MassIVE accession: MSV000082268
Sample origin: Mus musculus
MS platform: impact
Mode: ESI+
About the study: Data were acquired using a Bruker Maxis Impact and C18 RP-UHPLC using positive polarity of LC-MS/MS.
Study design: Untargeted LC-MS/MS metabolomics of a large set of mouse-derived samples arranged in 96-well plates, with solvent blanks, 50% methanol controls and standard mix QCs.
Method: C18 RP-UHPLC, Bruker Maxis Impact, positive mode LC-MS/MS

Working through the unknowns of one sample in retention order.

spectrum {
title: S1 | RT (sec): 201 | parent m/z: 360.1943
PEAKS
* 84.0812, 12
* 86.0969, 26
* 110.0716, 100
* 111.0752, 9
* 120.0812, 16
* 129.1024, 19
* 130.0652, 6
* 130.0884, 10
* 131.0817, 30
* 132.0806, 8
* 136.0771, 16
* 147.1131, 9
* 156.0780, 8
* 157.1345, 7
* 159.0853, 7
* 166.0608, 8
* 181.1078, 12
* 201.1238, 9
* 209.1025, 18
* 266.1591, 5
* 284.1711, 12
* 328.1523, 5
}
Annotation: Fragments with one fitting formula: 147.1131 C6H15N2O2+, 132.0806 C9H10N+, 131.0817 C5H11N2O2+, 86.0969 C5H12N+, 84.0812 C5H10N+. Often a marker: 86.0969 (leucine or isoleucine immonium); isomers are possible.

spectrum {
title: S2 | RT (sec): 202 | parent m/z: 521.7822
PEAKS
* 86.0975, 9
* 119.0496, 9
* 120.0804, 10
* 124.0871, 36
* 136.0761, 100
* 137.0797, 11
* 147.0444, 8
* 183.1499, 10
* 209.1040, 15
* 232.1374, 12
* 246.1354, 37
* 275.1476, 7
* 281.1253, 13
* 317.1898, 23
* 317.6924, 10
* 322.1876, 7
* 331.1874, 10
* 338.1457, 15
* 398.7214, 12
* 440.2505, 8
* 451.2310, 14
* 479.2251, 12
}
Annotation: Fragments with one fitting formula: 124.0871 C6H10N3+.

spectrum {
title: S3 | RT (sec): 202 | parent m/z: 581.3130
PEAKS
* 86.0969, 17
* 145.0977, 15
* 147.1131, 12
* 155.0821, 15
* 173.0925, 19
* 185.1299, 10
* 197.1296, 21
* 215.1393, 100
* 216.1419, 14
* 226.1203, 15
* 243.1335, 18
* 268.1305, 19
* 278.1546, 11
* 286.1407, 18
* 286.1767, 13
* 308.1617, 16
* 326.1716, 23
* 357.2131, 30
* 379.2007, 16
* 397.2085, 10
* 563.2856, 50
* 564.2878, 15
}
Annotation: Fragments with one fitting formula: 173.0925 C7H13N2O3+, 155.0821 C7H11N2O2+, 147.1131 C6H15N2O2+, 145.0977 C6H13N2O2+, 86.0969 C5H12N+. Often a marker: 86.0969 (leucine or isoleucine immonium); isomers are possible.

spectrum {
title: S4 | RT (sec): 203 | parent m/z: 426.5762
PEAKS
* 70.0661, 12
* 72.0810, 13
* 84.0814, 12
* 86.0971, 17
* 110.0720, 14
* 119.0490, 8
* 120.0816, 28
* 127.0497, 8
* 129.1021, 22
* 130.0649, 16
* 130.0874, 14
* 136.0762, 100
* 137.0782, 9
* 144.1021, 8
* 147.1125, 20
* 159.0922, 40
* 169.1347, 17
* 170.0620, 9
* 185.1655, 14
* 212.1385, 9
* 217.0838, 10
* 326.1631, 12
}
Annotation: Fragments with one fitting formula: 159.0922 C10H11N2+, 147.1125 C6H15N2O2+, 130.0649 C9H8N+, 86.0971 C5H12N+, 72.0810 C4H10N+. Often a marker: 159.0922 (tryptophan immonium), 130.0649 (indole methylene), 86.0971 (leucine or isoleucine immonium); isomers are possible.

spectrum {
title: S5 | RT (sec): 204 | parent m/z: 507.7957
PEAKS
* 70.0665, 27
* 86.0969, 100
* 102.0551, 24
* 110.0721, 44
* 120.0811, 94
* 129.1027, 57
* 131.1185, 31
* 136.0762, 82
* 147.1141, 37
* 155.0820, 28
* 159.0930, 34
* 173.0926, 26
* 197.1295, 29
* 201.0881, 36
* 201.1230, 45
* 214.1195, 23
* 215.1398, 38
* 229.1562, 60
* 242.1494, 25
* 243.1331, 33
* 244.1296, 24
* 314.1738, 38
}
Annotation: Fragments with one fitting formula: 173.0926 C7H13N2O3+, 155.0820 C7H11N2O2+, 131.1185 C6H15N2O+, 102.0551 C4H8NO2+, 86.0969 C5H12N+. Often a marker: 86.0969 (leucine or isoleucine immonium); isomers are possible.

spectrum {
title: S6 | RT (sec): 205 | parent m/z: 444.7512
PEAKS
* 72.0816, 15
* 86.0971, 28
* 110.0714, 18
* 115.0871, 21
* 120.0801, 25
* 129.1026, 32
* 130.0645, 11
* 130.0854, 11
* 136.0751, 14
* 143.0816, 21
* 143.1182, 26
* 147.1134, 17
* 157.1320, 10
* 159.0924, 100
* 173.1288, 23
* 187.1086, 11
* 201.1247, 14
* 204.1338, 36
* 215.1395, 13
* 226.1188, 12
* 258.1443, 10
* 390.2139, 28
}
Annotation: Fragments with one fitting formula: 173.1288 C8H17N2O2+, 159.0924 C10H11N2+, 143.1182 C7H15N2O+, 143.0816 C6H11N2O2+, 86.0971 C5H12N+. Often a marker: 159.0924 (tryptophan immonium), 86.0971 (leucine or isoleucine immonium); isomers are possible.

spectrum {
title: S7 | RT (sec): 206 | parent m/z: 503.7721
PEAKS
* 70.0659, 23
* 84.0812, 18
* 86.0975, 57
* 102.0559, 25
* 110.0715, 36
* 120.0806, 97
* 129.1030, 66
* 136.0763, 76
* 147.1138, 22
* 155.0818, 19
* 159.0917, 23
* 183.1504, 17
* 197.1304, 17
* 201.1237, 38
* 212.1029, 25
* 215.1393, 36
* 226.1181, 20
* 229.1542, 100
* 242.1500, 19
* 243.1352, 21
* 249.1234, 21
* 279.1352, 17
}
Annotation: Fragments with one fitting formula: 159.0917 C10H11N2+, 155.0818 C7H11N2O2+, 110.0715 C5H8N3+, 102.0559 C4H8NO2+, 70.0659 C4H8N+. Often a marker: 159.0917 (tryptophan immonium), 110.0715 (histidine immonium), 70.0659 (proline immonium); isomers are possible.

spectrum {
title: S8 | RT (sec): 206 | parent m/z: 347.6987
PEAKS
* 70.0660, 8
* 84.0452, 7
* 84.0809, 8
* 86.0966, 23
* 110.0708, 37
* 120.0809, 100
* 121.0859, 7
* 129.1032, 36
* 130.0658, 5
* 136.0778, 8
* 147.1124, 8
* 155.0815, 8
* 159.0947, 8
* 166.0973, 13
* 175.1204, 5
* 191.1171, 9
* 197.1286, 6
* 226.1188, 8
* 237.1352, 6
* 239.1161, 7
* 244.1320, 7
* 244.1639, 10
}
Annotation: Fragments with one fitting formula: 147.1124 C6H15N2O2+, 110.0708 C5H8N3+, 86.0966 C5H12N+, 84.0809 C5H10N+, 70.0660 C4H8N+. Often a marker: 110.0708 (histidine immonium), 86.0966 (leucine or isoleucine immonium); isomers are possible.

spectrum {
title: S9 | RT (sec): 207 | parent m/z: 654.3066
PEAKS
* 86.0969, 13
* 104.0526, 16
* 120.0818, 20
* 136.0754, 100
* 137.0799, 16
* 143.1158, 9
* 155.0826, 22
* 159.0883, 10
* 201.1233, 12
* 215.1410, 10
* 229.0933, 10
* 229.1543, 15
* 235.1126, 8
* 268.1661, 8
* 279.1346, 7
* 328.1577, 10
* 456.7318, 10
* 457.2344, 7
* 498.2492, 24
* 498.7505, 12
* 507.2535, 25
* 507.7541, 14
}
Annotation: Fragments with one fitting formula: 86.0969 C5H12N+.

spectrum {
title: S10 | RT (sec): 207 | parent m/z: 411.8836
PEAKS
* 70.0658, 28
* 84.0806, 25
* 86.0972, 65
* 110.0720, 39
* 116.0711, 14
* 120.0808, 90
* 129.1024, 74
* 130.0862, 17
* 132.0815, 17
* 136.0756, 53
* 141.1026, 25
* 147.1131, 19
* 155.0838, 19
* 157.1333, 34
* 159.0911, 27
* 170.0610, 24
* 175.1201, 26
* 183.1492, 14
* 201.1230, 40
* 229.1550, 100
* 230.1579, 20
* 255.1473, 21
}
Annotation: Fragments with one fitting formula: 147.1131 C6H15N2O2+, 141.1026 C7H13N2O+, 86.0972 C5H12N+, 84.0806 C5H10N+, 70.0658 C4H8N+. Often a marker: 86.0972 (leucine or isoleucine immonium), 84.0806 (lysine or pipecolate immonium), 70.0658 (proline immonium); isomers are possible.

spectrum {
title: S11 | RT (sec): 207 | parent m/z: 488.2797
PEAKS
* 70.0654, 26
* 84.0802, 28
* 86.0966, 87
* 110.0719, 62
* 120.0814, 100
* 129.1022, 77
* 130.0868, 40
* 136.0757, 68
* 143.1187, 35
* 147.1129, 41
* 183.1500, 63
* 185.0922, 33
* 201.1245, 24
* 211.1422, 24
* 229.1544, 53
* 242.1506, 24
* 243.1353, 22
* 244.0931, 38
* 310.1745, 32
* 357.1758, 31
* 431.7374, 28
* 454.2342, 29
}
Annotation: Fragments with one fitting formula: 147.1129 C6H15N2O2+, 143.1187 C7H15N2O+, 130.0868 C6H12NO2+, 86.0966 C5H12N+, 84.0802 C5H10N+. Often a marker: 86.0966 (leucine or isoleucine immonium), 84.0802 (lysine or pipecolate immonium); isomers are possible. Formula candidates: C23H42N3O6S+, score 0.35.

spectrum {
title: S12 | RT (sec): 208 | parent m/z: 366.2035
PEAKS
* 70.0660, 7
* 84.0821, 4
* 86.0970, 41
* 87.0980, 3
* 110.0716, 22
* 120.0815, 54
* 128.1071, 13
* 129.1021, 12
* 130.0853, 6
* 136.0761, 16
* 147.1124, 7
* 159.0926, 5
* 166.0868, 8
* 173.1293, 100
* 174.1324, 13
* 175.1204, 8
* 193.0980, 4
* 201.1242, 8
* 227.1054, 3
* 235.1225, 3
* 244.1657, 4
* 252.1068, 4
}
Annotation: Assigned ions: 173.1293 C8H17N2O2+, 110.0716 C5H8N3+, 86.0970 C5H12N+. Tentatively Ser-Leu-Phe, CC(C)CC(NC(=O)C(N)CO)C(=O)NC(Cc1ccccc1)C(=O)O or a related isomer (C18H27N3O5, [M+H]+).
Structure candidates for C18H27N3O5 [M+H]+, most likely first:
- Ser-Leu-Phe, CC(C)CC(NC(=O)C(N)CO)C(=O)NC(Cc1ccccc1)C(=O)O (0.25)
- Ser-Ile-Phe, CCC(C)C(NC(=O)C(N)CO)C(=O)NC(Cc1ccccc1)C(=O)O (0.07)
- other (0.68)

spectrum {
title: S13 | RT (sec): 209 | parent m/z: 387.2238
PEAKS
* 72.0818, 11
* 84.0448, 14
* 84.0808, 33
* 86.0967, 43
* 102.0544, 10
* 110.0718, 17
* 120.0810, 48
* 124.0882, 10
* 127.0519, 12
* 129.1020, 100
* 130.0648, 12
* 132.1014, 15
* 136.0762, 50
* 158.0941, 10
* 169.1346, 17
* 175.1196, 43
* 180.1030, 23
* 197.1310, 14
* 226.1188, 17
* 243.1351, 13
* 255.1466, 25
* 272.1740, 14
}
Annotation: Fragments with one fitting formula: 169.1346 C9H17N2O+, 130.0648 C9H8N+, 86.0967 C5H12N+, 84.0808 C5H10N+, 84.0448 C4H6NO+. Often a marker: 86.0967 (leucine or isoleucine immonium), 84.0808 (lysine or pipecolate immonium); isomers are possible. Formula candidates: C17H31N4O6+, score 0.20.

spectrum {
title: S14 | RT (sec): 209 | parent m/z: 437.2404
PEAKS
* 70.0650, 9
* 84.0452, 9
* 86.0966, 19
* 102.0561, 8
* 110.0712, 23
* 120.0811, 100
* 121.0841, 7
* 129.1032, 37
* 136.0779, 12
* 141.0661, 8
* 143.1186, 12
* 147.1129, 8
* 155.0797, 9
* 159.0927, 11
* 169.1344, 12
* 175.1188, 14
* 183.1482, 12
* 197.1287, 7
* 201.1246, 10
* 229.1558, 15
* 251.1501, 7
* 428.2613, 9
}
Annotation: C21H33N4O6+; most likely C21H32N4O6 as [M+H]+. No structure assigned. A better scan would help confirm this.

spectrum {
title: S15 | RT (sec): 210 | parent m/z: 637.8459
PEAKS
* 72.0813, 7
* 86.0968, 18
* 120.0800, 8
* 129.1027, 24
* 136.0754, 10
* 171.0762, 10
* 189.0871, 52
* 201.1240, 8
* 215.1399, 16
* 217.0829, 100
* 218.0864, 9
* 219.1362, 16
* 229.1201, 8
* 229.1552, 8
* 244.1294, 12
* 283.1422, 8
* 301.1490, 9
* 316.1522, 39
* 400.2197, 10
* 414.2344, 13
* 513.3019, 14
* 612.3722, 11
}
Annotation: Fragments with one fitting formula: 171.0762 C7H11N2O3+, 86.0968 C5H12N+, 72.0813 C4H10N+. Often a marker: 86.0968 (leucine or isoleucine immonium); isomers are possible.

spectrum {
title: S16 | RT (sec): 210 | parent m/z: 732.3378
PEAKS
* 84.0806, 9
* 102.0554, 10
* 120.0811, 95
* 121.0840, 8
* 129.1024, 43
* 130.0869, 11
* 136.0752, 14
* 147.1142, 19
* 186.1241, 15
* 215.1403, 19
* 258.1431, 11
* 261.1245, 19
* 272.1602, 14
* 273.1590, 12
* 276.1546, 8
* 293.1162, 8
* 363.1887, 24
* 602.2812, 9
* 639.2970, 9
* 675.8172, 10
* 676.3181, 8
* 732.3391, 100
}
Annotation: Fragments with one fitting formula: 130.0869 C6H12NO2+, 102.0554 C4H8NO2+, 84.0806 C5H10N+.

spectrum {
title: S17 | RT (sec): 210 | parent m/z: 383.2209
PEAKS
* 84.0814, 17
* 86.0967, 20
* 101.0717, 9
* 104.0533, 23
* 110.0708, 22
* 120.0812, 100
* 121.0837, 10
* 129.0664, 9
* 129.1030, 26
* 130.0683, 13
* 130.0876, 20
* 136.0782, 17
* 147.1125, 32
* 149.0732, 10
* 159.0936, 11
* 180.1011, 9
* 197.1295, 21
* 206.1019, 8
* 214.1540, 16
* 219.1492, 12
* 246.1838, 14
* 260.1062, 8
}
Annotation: Fragments with one fitting formula: 147.1125 C6H15N2O2+, 110.0708 C5H8N3+, 101.0717 C4H9N2O+, 86.0967 C5H12N+, 84.0814 C5H10N+. Often a marker: 110.0708 (histidine immonium), 86.0967 (leucine or isoleucine immonium), 84.0814 (lysine or pipecolate immonium); isomers are possible.

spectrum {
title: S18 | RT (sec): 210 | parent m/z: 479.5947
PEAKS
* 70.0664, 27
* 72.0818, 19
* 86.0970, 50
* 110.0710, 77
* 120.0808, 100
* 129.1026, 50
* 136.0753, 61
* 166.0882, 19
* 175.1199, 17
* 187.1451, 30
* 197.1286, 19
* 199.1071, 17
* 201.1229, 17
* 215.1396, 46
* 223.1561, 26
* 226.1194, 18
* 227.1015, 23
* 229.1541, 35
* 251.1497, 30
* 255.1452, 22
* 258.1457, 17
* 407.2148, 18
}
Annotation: Fragments with one fitting formula: 110.0710 C5H8N3+, 86.0970 C5H12N+. Often a marker: 110.0710 (histidine immonium), 86.0970 (leucine or isoleucine immonium); isomers are possible.

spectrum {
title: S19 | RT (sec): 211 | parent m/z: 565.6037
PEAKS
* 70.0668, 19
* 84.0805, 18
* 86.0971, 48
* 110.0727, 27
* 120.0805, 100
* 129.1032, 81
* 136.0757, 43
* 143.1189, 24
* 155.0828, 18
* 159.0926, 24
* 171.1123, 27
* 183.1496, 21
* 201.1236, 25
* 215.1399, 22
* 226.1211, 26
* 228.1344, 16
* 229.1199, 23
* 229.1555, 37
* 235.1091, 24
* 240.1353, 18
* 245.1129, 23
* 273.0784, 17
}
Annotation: Fragments with one fitting formula: 143.1189 C7H15N2O+, 86.0971 C5H12N+, 84.0805 C5H10N+. Often a marker: 86.0971 (leucine or isoleucine immonium), 84.0805 (lysine or pipecolate immonium); isomers are possible. Formula candidates: C37H77N2O+, score 0.45.

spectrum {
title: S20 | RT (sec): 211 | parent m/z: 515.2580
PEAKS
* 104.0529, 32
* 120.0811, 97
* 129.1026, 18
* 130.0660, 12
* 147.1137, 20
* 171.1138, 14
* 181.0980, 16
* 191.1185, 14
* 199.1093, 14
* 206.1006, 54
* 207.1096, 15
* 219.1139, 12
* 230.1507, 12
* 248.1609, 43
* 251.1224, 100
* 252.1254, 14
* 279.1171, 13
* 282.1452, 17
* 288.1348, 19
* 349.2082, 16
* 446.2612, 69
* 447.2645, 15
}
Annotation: Fragments with one fitting formula: 130.0660 C9H8N+. Formula candidates: C28H39N2O5S+, score 0.45.

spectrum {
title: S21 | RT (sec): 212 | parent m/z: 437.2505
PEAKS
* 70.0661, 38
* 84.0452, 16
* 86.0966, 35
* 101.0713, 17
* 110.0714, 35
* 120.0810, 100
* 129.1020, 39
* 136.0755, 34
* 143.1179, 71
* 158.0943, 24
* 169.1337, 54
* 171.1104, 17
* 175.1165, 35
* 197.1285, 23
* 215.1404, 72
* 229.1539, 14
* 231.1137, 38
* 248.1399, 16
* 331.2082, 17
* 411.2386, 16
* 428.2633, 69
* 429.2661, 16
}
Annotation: Fragments with one fitting formula: 110.0714 C5H8N3+, 101.0713 C4H9N2O+, 86.0966 C5H12N+, 84.0452 C4H6NO+. Often a marker: 110.0714 (histidine immonium), 86.0966 (leucine or isoleucine immonium), 84.0452 (glutamate or glutamine fragment); isomers are possible.

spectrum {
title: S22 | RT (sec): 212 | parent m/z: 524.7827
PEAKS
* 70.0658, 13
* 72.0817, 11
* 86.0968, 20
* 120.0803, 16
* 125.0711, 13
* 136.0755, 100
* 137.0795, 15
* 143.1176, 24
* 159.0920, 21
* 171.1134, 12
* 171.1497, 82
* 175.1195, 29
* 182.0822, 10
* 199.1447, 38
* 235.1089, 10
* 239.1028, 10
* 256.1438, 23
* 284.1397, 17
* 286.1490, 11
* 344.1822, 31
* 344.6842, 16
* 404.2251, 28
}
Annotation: Fragments with one fitting formula: 171.1497 C9H19N2O+, 159.0920 C10H11N2+, 125.0711 C6H9N2O+, 86.0968 C5H12N+, 70.0658 C4H8N+. Often a marker: 159.0920 (tryptophan immonium), 86.0968 (leucine or isoleucine immonium); isomers are possible.
